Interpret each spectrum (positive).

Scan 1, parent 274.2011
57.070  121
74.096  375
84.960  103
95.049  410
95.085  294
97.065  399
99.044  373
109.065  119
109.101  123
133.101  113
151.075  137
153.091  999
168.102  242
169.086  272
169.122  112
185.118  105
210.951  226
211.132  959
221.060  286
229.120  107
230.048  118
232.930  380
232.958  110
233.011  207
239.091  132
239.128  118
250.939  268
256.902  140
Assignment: Best ion formula, uncertain: C14H28NO4+. Retention 80 s.

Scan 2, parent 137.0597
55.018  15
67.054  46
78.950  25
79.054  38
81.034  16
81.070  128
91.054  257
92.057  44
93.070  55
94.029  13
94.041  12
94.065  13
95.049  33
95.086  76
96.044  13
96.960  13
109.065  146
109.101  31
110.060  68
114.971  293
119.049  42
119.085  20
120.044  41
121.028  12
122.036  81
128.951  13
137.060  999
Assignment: Composition C8H9O2+; not identified further. Retention 81 s.
Peaks: 55.018 = C3H3O+ loss of C5H6O | 67.054 = C5H7+ loss of C3H2O2 | 79.054 = C6H7+ loss of C2H2O2 | 81.034 = C5H5O+ loss of C3H4O | 81.070 = C6H9+ loss of C2O2 | 91.054 = C7H7+ loss of CH2O2 | 93.070 = C7H9+ loss of CO2 | 95.049 = C6H7O+ loss of C2H2O | 109.065 = C7H9O+ loss of CO | 119.049 = C8H7O+ loss of H2O | 121.028 = C7H5O2+ loss of CH4 | 122.036 = C7H6O2+• | 137.060 = C8H9O2+ precursor

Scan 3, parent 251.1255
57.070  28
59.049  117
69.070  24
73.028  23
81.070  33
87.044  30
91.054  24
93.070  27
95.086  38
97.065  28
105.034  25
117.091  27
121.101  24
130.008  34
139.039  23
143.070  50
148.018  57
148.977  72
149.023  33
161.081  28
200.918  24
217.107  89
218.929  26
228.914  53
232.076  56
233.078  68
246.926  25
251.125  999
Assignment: Best ion formula, uncertain: C12H20NaO4+. Retention 81 s.
Peaks: 57.070 = C4H9+ loss of C8H11NaO4 | 59.049 = C3H7O+ loss of C9H13NaO3 | 69.070 = C5H9+ loss of C7H11NaO4 | 73.028 = C3H5O2+ loss of C9H15NaO2 | 81.070 = C6H9+ loss of C6H11NaO4 | 87.044 = C4H7O2+ loss of C8H13NaO2 | 91.054 = C7H7+ loss of C5H13NaO4 | 93.070 = C7H9+ loss of C5H11NaO4 | 95.086 = C7H11+ loss of C5H9NaO4 | 97.065 = C6H9O+ loss of C6H11NaO3 | 105.034 = C7H5O+ loss of C5H15NaO3 | 117.091 = C6H13O2+ loss of C6H7NaO2 | 121.101 = C9H13+ loss of C3H7NaO4 | 139.039 = C7H7O3+ loss of C5H13NaO | 143.070 = C7H11O3+ loss of C5H9NaO | 161.081 = C7H13O4+ loss of C5H7Na | 251.125 = C12H20NaO4+ precursor

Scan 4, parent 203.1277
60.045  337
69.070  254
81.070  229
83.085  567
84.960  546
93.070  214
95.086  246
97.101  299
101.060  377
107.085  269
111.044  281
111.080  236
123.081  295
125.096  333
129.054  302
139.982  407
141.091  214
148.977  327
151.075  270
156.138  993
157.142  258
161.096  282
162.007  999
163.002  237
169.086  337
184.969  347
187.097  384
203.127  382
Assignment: Ion C10H19O4+, likely [M+H]+ of C10H18O4; structure open. Retention 82 s.
Peaks: 69.070 = C5H9+ loss of C5H10O4 | 81.070 = C6H9+ loss of C4H10O4 | 83.085 = C6H11+ loss of C4H8O4 | 93.070 = C7H9+ loss of C3H10O4 | 95.086 = C7H11+ loss of C3H8O4 | 97.101 = C7H13+ loss of C3H6O4 | 101.060 = C5H9O2+ loss of C5H10O2 | 107.085 = C8H11+ loss of C2H8O4 | 111.044 = C6H7O2+ loss of C4H12O2 | 111.080 = C7H11O+ loss of C3H8O3 | 123.081 = C8H11O+ loss of C2H8O3 | 125.096 = C8H13O+ loss of C2H6O3 | 129.054 = C6H9O3+ loss of C4H10O | 141.091 = C8H13O2+ loss of C2H6O2 | 151.075 = C9H11O2+ loss of CH8O2 | 169.086 = C9H13O3+ loss of CH6O | 187.097 = C9H15O4+ loss of CH4 | 203.127 = C10H19O4+ precursor
Candidates for C10H18O4 [M+H]+, with the chance of each: Sebacic acid, O=C(O)CCCCCCCCC(=O)O 0.08 | COC(=O)CCCCCCCC(=O)O 0.04 | something else 0.88

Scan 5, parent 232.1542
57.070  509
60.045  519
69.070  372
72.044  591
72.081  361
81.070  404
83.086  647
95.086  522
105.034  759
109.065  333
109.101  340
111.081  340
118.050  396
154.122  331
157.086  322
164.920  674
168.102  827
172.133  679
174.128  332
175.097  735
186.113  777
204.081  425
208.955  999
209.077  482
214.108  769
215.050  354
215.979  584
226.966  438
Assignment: Best ion formula, uncertain: C11H22NO4+. Retention 83 s.
Peaks: 57.070 = C4H9+ loss of C7H13NO4 | 69.070 = C5H9+ loss of C6H13NO4 | 81.070 = C6H9+ loss of C5H13NO4 | 83.086 = C6H11+ loss of C5H11NO4 | 95.086 = C7H11+ loss of C4H11NO4 | 105.034 = C7H5O+ loss of C4H17NO3 | 109.065 = C7H9O+ loss of C4H13NO3 | 109.101 = C8H13+ loss of C3H9NO4 | 111.081 = C7H11O+ loss of C4H11NO3 | 154.122 = C9H16NO+ loss of C2H6O3 | 157.086 = C8H13O3+ loss of C3H9NO | 168.102 = C9H14NO2+ loss of C2H8O2 | 172.133 = C9H18NO2+ loss of C2H4O2 | 175.097 = C8H15O4+ loss of C3H7N | 186.113 = C9H16NO3+ loss of C2H6O

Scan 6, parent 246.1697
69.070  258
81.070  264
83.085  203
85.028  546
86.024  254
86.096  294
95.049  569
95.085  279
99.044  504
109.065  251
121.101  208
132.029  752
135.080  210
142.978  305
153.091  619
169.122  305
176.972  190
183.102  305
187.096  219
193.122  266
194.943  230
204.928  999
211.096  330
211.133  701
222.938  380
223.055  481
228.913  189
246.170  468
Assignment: Composition C12H24NO4+; not identified further. Retention 84 s.
Peaks: 69.070 = C5H9+ loss of C7H15NO4 | 81.070 = C6H9+ loss of C6H15NO4 | 83.085 = C6H11+ loss of C6H13NO4 | 85.028 = C4H5O2+ loss of C8H19NO2 | 95.049 = C6H7O+ loss of C6H17NO3 | 95.085 = C7H11+ loss of C5H13NO4 | 99.044 = C5H7O2+ loss of C7H17NO2 | 109.065 = C7H9O+ loss of C5H15NO3 | 121.101 = C9H13+ loss of C3H11NO4 | 135.080 = C9H11O+ loss of C3H13NO3 | 153.091 = C9H13O2+ loss of C3H11NO2 | 169.122 = C10H17O2+ loss of C2H7NO2 | 183.102 = C10H15O3+ loss of C2H9NO | 187.096 = C9H15O4+ loss of C3H9N | 193.122 = C12H17O2+ loss of 2 H2O + NH3 | 211.133 = C12H19O3+ loss of H2O + NH3 | 246.170 = C12H24NO4+ precursor

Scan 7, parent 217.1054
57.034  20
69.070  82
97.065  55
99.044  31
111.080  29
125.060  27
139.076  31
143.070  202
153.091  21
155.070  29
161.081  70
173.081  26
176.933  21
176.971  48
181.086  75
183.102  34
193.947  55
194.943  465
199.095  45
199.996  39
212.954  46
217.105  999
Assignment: Low-mass fragments fit 173.081 C8H13O4+, 161.081 C7H13O4+, 155.070 C8H11O3+, 143.070 C7H11O3+, 139.076 C8H11O2+, 125.060 C7H9O2+, 111.080 C7H11O+, 99.044 C5H7O2+, 97.065 C6H9O+, 69.070 C5H9+. Retention 85 s.

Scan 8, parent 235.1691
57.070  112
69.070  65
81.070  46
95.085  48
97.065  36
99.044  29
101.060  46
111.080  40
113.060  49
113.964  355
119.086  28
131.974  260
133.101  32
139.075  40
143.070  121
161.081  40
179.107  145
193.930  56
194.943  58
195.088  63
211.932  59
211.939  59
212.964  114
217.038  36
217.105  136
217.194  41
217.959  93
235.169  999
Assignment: Ion C15H23O2+, likely [M+H]+ of C15H22O2; structure open. Retention 86 s.

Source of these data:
MS platform: Q Exactive
Study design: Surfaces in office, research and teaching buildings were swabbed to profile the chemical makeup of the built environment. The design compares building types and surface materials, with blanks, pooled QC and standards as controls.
Run type: pooled QC
Method: C18 positive ESI Q Exactive Plus
Title: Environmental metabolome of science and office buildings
Tags: built environment
